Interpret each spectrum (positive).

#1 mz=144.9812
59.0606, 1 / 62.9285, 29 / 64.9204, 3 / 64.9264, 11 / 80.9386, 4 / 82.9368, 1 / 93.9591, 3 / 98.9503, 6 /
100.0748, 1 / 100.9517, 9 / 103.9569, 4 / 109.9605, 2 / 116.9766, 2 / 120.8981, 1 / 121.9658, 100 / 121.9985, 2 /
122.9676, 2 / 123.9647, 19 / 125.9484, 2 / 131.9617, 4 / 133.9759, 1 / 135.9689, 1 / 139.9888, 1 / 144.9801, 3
Reads as inorganic or metal-containing ion. Estimated probability 0.80. tR 895 s.

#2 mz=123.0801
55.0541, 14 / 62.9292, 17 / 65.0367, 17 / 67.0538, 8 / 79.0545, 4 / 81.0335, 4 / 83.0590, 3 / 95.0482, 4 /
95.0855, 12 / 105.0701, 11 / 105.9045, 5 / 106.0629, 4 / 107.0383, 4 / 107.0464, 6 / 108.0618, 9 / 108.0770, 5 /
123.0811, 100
Likely formula C8H10O ([M+H]+, ion C8H11O+). tR 895 s.

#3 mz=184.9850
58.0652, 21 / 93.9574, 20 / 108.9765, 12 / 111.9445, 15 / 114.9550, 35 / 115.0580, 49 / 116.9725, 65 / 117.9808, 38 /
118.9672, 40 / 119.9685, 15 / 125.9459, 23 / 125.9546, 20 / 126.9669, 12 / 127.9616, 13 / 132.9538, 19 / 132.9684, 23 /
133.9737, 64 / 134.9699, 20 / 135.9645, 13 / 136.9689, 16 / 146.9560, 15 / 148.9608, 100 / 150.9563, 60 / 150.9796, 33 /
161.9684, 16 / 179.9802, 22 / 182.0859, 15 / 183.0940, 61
Reads as inorganic or metal-containing ion. A better scan would help confirm this. Estimated probability 0.78. tR 896 s.

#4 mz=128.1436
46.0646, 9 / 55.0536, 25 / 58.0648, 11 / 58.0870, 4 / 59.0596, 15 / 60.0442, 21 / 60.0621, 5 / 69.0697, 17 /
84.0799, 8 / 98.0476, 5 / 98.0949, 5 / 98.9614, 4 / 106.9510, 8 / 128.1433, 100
Likely formula C8H17N ([M+H]+, ion C8H18N+). Estimated probability 0.88. tR 897 s.
Assigned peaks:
  46.0646 C2H8N+ (C6H10 lost)
  55.0536 C4H7+ (C4H11N lost)
  58.0648 C3H8N+ (C5H10 lost)
  69.0697 C5H9+ (C3H9N lost)
  84.0799 C5H10N+ (C3H8 lost)
  128.1433 C8H18N+ precursor

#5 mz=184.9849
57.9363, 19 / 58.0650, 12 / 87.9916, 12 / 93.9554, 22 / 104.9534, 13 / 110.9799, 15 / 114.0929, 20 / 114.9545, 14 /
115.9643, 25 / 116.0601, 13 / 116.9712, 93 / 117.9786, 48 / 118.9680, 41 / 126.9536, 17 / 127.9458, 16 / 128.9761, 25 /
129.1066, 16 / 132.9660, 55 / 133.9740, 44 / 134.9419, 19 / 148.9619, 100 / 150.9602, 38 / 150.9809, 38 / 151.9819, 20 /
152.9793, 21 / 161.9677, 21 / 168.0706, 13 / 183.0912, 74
Reads as inorganic or metal-containing ion. A better scan would help confirm this. Estimated probability 0.77. tR 897 s.

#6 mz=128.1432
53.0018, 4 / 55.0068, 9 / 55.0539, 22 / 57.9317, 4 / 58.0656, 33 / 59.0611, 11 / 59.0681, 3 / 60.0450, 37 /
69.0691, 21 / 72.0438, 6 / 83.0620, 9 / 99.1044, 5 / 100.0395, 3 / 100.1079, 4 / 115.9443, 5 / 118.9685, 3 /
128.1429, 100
Likely formula C8H17N ([M+H]+, ion C8H18N+). tR 898 s.

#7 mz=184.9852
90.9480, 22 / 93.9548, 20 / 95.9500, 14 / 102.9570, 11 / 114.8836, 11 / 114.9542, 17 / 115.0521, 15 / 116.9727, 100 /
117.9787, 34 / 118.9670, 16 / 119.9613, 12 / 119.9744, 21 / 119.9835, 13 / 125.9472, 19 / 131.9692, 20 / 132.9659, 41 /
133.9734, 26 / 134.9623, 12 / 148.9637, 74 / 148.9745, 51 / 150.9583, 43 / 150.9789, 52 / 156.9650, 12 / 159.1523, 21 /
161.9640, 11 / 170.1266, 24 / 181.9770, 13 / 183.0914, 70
Reads as inorganic or metal-containing ion. A better scan would help confirm this. Estimated probability 0.78. tR 898 s.

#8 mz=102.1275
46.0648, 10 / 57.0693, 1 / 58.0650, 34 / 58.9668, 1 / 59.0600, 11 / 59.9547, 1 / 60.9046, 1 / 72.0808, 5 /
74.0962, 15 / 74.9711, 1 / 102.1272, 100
[M+H]+ of C6H15N, probably Triethylamine, CCN(CC)CC. Class: Organonitrogen compounds. Estimated probability 0.82. tR 899 s.
Candidates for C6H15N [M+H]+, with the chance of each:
  Triethylamine, CCN(CC)CC 0.82
  other 0.18
Assigned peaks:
  46.0648 C2H8N+ (C4H8 lost)
  58.0650 C3H8N+ (C3H8 lost)
  72.0808 C4H10N+ (C2H6 lost)
  74.0962 C4H12N+ (C2H4 lost)
  102.1272 C6H16N+ precursor

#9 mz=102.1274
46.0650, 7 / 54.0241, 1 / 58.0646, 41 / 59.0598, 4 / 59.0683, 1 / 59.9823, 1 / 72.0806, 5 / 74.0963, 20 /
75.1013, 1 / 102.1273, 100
[M+H]+ of C6H15N, probably Triethylamine, CCN(CC)CC. Class: Organonitrogen compounds. Estimated probability 0.82. tR 900 s.
Candidates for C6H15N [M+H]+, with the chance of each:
  Triethylamine, CCN(CC)CC 0.82
  other 0.18
Assigned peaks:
  46.0650 C2H8N+ (C4H8 lost)
  58.0646 C3H8N+ (C3H8 lost)
  72.0806 C4H10N+ (C2H6 lost)
  74.0963 C4H12N+ (C2H4 lost)
  102.1273 C6H16N+ precursor

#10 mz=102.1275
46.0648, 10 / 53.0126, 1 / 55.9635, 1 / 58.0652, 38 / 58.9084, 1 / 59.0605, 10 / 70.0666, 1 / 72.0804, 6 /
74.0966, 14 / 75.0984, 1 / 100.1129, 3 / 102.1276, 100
[M+H]+ of C6H15N, probably Triethylamine, CCN(CC)CC. Class: Organonitrogen compounds. Estimated probability 0.82. tR 900 s.
Candidates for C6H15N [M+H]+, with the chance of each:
  Triethylamine, CCN(CC)CC 0.82
  other 0.18
Assigned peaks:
  46.0648 C2H8N+ (C4H8 lost)
  58.0652 C3H8N+ (C3H8 lost)
  72.0804 C4H10N+ (C2H6 lost)
  74.0966 C4H12N+ (C2H4 lost)
  102.1276 C6H16N+ precursor

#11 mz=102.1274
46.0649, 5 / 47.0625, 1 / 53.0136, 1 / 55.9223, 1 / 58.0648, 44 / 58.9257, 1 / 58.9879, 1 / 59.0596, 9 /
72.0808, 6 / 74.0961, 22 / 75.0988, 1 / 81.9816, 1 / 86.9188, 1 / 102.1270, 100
[M+H]+ of C6H15N, probably Triethylamine, CCN(CC)CC. Class: Organonitrogen compounds. Estimated probability 0.82. tR 901 s.
Candidates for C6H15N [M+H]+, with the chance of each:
  Triethylamine, CCN(CC)CC 0.82
  other 0.18
Assigned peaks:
  46.0649 C2H8N+ (C4H8 lost)
  58.0648 C3H8N+ (C3H8 lost)
  72.0808 C4H10N+ (C2H6 lost)
  74.0961 C4H12N+ (C2H4 lost)
  102.1270 C6H16N+ precursor

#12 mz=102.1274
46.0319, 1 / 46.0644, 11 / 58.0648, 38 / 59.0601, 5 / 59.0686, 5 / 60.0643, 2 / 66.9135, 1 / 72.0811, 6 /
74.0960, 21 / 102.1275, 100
[M+H]+ of C6H15N, probably Triethylamine, CCN(CC)CC. Class: Organonitrogen compounds. Estimated probability 0.82. tR 902 s.
Candidates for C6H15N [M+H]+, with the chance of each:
  Triethylamine, CCN(CC)CC 0.82
  other 0.18
Assigned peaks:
  46.0644 C2H8N+ (C4H8 lost)
  58.0648 C3H8N+ (C3H8 lost)
  72.0811 C4H10N+ (C2H6 lost)
  74.0960 C4H12N+ (C2H4 lost)
  102.1275 C6H16N+ precursor

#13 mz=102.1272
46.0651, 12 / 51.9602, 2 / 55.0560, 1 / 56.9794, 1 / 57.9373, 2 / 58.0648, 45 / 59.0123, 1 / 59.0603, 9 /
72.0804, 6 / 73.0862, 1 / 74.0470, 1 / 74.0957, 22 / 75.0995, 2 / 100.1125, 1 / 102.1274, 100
[M+H]+ of C6H15N, probably Triethylamine, CCN(CC)CC. Class: Organonitrogen compounds. Estimated probability 0.82. tR 902 s.
Candidates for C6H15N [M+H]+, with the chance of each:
  Triethylamine, CCN(CC)CC 0.82
  other 0.18
Assigned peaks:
  46.0651 C2H8N+ (C4H8 lost)
  58.0648 C3H8N+ (C3H8 lost)
  72.0804 C4H10N+ (C2H6 lost)
  74.0957 C4H12N+ (C2H4 lost)
  102.1274 C6H16N+ precursor

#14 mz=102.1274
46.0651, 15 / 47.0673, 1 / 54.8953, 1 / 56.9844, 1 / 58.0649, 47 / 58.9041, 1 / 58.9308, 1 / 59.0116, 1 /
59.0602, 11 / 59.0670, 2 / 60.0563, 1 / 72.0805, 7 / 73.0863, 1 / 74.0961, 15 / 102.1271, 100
[M+H]+ of C6H15N, probably Triethylamine, CCN(CC)CC. Class: Organonitrogen compounds. Estimated probability 0.82. tR 903 s.
Candidates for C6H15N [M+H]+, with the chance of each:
  Triethylamine, CCN(CC)CC 0.82
  other 0.18
Assigned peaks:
  46.0651 C2H8N+ (C4H8 lost)
  58.0649 C3H8N+ (C3H8 lost)
  72.0805 C4H10N+ (C2H6 lost)
  74.0961 C4H12N+ (C2H4 lost)
  102.1271 C6H16N+ precursor

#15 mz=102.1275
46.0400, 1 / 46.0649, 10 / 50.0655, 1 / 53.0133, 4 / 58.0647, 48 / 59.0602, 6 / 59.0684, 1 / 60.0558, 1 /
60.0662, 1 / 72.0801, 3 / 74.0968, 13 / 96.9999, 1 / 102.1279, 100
[M+H]+ of C6H15N, probably Triethylamine, CCN(CC)CC. Class: Organonitrogen compounds. Estimated probability 0.82. tR 903 s.
Candidates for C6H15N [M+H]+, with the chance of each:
  Triethylamine, CCN(CC)CC 0.82
  other 0.18
Assigned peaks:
  46.0649 C2H8N+ (C4H8 lost)
  58.0647 C3H8N+ (C3H8 lost)
  72.0801 C4H10N+ (C2H6 lost)
  74.0968 C4H12N+ (C2H4 lost)
  102.1279 C6H16N+ precursor

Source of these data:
Organism: Dictyotales
Instrument: UHPLC-ESI-MS qTof
Preparation in this study: Algal samples extracted, analysed by UHPLC-ESI-qTOF MS/MS.
Title: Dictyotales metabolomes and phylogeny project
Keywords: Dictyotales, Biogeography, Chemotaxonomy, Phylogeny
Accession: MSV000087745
